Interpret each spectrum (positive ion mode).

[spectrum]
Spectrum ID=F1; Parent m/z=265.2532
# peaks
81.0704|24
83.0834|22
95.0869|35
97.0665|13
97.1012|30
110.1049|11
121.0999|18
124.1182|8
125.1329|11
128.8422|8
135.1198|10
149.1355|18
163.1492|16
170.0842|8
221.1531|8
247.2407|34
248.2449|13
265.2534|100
Ion formula C18H33O+; adduct and structure open. Retention time: 5.8 min.

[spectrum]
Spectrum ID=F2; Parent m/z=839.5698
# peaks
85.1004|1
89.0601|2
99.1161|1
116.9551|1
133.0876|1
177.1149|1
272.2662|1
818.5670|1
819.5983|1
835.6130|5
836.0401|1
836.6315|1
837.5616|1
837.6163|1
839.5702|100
Ion formula probably C41H84NaO15+. This ion alone may not settle the call. Retention time: 5.9 min.

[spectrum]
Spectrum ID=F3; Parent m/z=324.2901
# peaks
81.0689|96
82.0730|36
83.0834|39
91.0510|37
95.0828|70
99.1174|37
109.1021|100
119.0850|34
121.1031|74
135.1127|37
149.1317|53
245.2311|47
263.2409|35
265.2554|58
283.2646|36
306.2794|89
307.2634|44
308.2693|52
Losses from the precursor: NH3 to 307.2634, H2O to 306.2794. By mass alone: 119.0850 C9H11+. No confident formula. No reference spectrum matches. Retention time: 5.9 min.

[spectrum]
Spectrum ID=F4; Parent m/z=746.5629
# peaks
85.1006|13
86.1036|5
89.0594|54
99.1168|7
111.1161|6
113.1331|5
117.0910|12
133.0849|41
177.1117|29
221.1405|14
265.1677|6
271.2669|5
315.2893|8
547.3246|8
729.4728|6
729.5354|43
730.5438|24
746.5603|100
Ion formula probably C37H80NO13+. Retention time: 5.9 min.
Peak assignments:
m/z 746.5603 precursor
m/z 729.5354 C37H77O13+ (loss of NH3)
m/z 315.2893 C19H39O3+
m/z 265.1677 C15H23NO3+•
m/z 221.1405 C13H19NO2+•
m/z 177.1117 C8H17O4+
m/z 133.0849 C6H13O3+
m/z 117.0910 C6H13O2+
m/z 113.1331 C8H17+
m/z 111.1161 C8H15+
m/z 99.1168 C7H15+
m/z 89.0594 C4H9O2+
m/z 85.1006 C6H13+

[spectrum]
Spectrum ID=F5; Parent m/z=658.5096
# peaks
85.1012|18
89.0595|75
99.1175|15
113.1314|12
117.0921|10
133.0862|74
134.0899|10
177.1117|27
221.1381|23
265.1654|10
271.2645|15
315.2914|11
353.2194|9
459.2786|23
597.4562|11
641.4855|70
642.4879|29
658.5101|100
[M+NH4]+ of C33H68O11; a weak lead is C13-Alcohol-10-ethoxylate, CCCCCCCCCCCCCOCCOCCOCCOCCOCCOCCOCCOCCOCCOCCO or something close to it. Retention time: 5.9 min.
Peak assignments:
m/z 658.5101 precursor
m/z 597.4562 C31H65O10+ (loss of C2H7NO)
m/z 459.2786 C20H43O11+
m/z 353.2194 C19H31NO5+•
m/z 315.2914 C22H37N+•
m/z 265.1654 C12H25O6+
m/z 221.1381 C10H21O5+
m/z 177.1117 C8H17O4+
m/z 133.0862 C6H13O3+
m/z 99.1175 C7H15+
m/z 89.0595 C4H9O2+
m/z 85.1012 C6H13+
Candidates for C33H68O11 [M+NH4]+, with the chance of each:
C13-Alcohol-10-ethoxylate, CCCCCCCCCCCCCOCCOCCOCCOCCOCCOCCOCCOCCOCCOCCO (0.40)
CC(C)CCCCCCCCCCOCCOCCOCCOCCOCCOCCOCCOCCOCCOCCO (0.07)
not listed (0.53)

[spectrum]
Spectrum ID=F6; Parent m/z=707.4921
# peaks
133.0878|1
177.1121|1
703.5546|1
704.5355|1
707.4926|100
Ion formula C35H72NaO12+; adduct and structure open. This ion alone may not settle the call. Retention time: 5.9 min.

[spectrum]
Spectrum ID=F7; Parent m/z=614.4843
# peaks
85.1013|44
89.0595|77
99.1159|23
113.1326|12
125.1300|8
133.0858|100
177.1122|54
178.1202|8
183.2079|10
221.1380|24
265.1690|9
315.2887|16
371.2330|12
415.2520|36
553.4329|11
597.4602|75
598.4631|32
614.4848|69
[M+NH4]+ of C31H64O10; a weak lead is CCCCCCCCCCCCCOCCOCCOCCOCCOCCOCCOCCOCCOCCO or something close to it. Retention time: 6.0 min.
Peak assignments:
m/z 614.4848 precursor
m/z 315.2887 C19H39O3+
m/z 221.1380 C10H21O5+
m/z 177.1122 C8H17O4+
m/z 133.0858 C6H13O3+
m/z 113.1326 C8H17+
m/z 99.1159 C7H15+
m/z 89.0595 C4H9O2+
m/z 85.1013 C6H13+
Candidates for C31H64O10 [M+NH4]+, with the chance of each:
CCCCCCCCCCCCCOCCOCCOCCOCCOCCOCCOCCOCCOCCO (0.37)
CC(C)CCCCCCCCCCOCCOCCOCCOCCOCCOCCOCCOCCOCCO (0.06)
CCCCCCCCCCC(C)COCCOCCOCCOCCOCCOCCOCCOCCOCCO (0.04)
not listed (0.53)

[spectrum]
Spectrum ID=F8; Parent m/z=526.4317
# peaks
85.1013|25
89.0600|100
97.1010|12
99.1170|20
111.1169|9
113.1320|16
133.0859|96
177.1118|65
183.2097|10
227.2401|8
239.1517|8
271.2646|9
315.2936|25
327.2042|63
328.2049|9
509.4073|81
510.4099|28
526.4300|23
Ion C27H60NO8+, likely [M+NH4]+ of C27H56O8; structure open. Retention time: 6.0 min.
Peak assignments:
m/z 526.4300 precursor
m/z 183.2097 C13H27+
m/z 113.1320 C8H17+
m/z 111.1169 C8H15+
m/z 99.1170 C7H15+
m/z 97.1010 C7H13+
m/z 85.1013 C6H13+
Candidates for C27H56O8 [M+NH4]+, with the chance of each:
CCCCCCCCCCCCCOCCOCCOCCOCCOCCOCCOCCO (0.23)
CC(C)CCCCCCCCCCOCCOCCOCCOCCOCCOCCOCCO (0.16)
not listed (0.61)

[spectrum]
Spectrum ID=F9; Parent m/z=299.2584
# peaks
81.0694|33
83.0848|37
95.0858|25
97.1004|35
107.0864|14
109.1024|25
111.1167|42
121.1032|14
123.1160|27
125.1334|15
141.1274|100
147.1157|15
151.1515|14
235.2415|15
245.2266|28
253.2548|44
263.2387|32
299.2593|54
Ion C18H35O3+, likely [M+H]+ of C18H34O3; structure open. Retention time: 6.0 min.
Peak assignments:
m/z 299.2593 precursor
m/z 245.2266 C18H29+ (loss of 3 H2O)
m/z 235.2415 C17H31+ (loss of CH2O2 + H2O)
m/z 141.1274 C9H17O+
m/z 125.1334 C9H17+
m/z 123.1160 C9H15+
m/z 111.1167 C8H15+
m/z 107.0864 C8H11+
m/z 97.1004 C7H13+
m/z 95.0858 C7H11+
m/z 83.0848 C6H11+
m/z 81.0694 C6H9+
Candidates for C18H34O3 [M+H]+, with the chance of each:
10-Oxooctadecanoic acid, CCCCCCCCC(=O)CCCCCCCCC(=O)O (0.26)
FA 18:1+1O, CCCCCCCCC1OC1CCCCCCCC(=O)O (0.05)
not listed (0.69)

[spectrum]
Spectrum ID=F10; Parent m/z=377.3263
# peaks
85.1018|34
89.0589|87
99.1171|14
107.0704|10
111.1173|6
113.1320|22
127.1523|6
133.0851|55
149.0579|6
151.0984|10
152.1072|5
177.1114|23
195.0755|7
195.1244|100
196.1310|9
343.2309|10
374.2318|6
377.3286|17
By mass alone: 152.1072 C9H14NO+, 113.1320 C8H17+, 107.0704 C4H11O3+, 99.1171 C7H15+. No confident formula. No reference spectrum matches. Retention time: 6.1 min.

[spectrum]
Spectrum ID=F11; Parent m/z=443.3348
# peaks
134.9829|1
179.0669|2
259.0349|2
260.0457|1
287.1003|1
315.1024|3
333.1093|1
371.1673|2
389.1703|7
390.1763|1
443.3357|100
Ion formula C23H48NaO6+; adduct and structure open. This ion alone may not settle the call. Retention time: 6.2 min.

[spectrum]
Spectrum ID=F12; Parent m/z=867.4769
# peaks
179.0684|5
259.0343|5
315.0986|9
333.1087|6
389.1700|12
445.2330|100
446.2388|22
Ion formula probably C40H78NaO14P2+. Retention time: 6.2 min.
Peak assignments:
m/z 445.2330 C20H39NaO7P+
m/z 389.1700 C16H31NaO7P+
m/z 259.0343 C8H13NaO6P+
m/z 179.0684 C8H12NaO3+

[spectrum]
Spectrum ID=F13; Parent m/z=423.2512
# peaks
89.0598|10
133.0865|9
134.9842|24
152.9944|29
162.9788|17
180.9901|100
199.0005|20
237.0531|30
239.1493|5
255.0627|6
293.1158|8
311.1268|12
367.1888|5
[M+H]+ of C20H39O7P, probably dibutyl 2-dibutoxyphosphorylbutanedioate, CCCCOC(=O)CC(C(=O)OCCCC)P(=O)(OCCCC)OCCCC. Retention time: 6.2 min.
Peak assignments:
m/z 367.1888 C16H32O7P+ (loss of C4H8)
m/z 255.0627 C8H16O7P+
m/z 237.0531 C8H14O6P+
m/z 199.0005 C4H8O7P+
m/z 180.9901 C4H6O6P+
m/z 162.9788 C4H4O5P+
m/z 152.9944 C3H6O5P+
m/z 134.9842 C3H4O4P+
m/z 133.0865 C6H13O3+
m/z 89.0598 C4H9O2+
Candidates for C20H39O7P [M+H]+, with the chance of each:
dibutyl 2-dibutoxyphosphorylbutanedioate, CCCCOC(=O)CC(C(=O)OCCCC)P(=O)(OCCCC)OCCCC (0.76)
not listed (0.24)

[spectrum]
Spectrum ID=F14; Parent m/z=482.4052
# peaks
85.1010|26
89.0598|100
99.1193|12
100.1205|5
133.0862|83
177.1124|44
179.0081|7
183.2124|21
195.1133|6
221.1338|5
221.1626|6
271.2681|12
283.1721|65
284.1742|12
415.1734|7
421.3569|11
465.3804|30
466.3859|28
Ion C25H56NO7+, likely [M+NH4]+ of C25H52O7; structure open. A better scan would help confirm this. Retention time: 6.2 min.
Peak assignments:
m/z 85.1010 C6H13+
Candidates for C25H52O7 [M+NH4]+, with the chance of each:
CCCCCCCCCCCCCOCCOCCOCCOCCOCCOCCO (0.20)
CCCCCCCCCCCC(C)OCCOCCOCCOCCOCCOCCO (in silico) (0.09)
not listed (0.71)

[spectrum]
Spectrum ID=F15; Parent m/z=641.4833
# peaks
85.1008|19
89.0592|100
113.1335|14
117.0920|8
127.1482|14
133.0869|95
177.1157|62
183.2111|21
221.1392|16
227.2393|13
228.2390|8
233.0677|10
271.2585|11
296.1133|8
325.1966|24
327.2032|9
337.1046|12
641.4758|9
Ion formula probably C33H69O11+. A better scan would help confirm this. Retention time: 6.2 min.

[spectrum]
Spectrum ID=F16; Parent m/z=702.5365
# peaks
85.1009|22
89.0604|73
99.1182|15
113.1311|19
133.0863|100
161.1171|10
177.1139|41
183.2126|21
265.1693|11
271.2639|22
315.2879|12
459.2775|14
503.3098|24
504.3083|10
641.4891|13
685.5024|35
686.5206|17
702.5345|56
Ion formula probably C35H76NO12+. A better scan would help confirm this. Retention time: 6.2 min.
Peak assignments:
m/z 702.5345 precursor
m/z 271.2639 C17H35O2+
m/z 177.1139 C11H15NO+•
m/z 161.1171 C8H17O3+
m/z 133.0863 C6H13O3+
m/z 89.0604 C4H9O2+
m/z 85.1009 C6H13+

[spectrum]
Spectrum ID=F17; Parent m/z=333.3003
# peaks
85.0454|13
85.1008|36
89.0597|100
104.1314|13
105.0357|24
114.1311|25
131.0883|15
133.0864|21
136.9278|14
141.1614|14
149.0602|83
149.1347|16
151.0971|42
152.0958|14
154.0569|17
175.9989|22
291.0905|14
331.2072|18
Ion C19H41O4+, likely [M+H]+ of C19H40O4; structure open. Retention time: 6.3 min.

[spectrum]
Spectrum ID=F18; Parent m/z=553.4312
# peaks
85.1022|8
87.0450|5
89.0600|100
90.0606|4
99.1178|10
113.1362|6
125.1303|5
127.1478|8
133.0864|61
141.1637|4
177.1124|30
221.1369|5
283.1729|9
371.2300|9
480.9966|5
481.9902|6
Ion formula probably C29H61O9+. A better scan would help confirm this. Retention time: 6.3 min.
Peak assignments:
m/z 177.1124 C8H17O4+
m/z 141.1637 C10H21+
m/z 133.0864 C6H13O3+
m/z 127.1478 C9H19+
m/z 89.0600 C4H9O2+
m/z 87.0450 C4H7O2+

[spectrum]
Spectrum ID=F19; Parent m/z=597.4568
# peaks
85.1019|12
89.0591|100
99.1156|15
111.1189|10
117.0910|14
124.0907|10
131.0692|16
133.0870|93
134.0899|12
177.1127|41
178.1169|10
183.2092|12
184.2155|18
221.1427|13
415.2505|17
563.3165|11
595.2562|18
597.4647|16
Ion formula probably C31H65O10+. A better scan would help confirm this. Retention time: 6.3 min.

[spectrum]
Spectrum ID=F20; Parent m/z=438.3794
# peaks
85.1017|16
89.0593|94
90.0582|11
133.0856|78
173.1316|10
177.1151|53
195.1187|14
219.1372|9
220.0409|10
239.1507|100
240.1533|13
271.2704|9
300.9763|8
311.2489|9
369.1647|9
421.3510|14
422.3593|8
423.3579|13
Ion formula probably C23H52NO6+. Retention time: 6.3 min.

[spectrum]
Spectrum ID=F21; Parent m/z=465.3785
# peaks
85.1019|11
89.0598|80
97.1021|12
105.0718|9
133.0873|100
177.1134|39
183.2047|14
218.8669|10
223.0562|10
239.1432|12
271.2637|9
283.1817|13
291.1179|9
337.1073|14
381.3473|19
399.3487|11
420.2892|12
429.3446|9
Ion formula probably C25H53O7+. A better scan would help confirm this. Retention time: 6.4 min.

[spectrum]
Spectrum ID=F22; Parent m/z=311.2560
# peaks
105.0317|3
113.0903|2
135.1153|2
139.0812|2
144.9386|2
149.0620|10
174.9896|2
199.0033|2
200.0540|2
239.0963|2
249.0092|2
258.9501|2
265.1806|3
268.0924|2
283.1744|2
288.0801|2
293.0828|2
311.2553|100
Ion formula C17H36NaO3+; adduct and structure open. This ion alone may not settle the call. Retention time: 6.4 min.

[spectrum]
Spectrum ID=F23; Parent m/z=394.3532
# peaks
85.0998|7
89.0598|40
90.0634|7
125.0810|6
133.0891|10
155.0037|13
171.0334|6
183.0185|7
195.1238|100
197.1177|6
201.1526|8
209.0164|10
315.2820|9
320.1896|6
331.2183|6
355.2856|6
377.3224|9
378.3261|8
Ion formula probably C21H48NO5+. Retention time: 6.4 min.

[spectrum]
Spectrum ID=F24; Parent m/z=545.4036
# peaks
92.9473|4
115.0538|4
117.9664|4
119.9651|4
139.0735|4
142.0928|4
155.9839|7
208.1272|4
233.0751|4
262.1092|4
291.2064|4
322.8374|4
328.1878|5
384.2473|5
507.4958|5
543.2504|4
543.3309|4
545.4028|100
Ion formula C28H58NaO8+; adduct and structure open. This ion alone may not settle the call. Retention time: 6.4 min.

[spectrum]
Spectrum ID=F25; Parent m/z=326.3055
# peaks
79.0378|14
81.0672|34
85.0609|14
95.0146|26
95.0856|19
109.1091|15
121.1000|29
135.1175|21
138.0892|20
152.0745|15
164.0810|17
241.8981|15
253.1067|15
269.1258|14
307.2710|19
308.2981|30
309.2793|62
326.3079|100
Losses from the precursor: NH3 to 309.2793. By mass alone: 95.0856 C7H11+. No confident formula. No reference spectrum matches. Retention time: 6.4 min.

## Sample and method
Organism: Homo sapiens
Mass spectrometer: maXis
Extract: ethanol extraction
Recent antibiotic use: <1 week
Material: stool
Dataset: CMI - UVA Fecal Metabolomics 10.11.2018
Keywords: CMI, GNPS, Fecal, Metabolomics
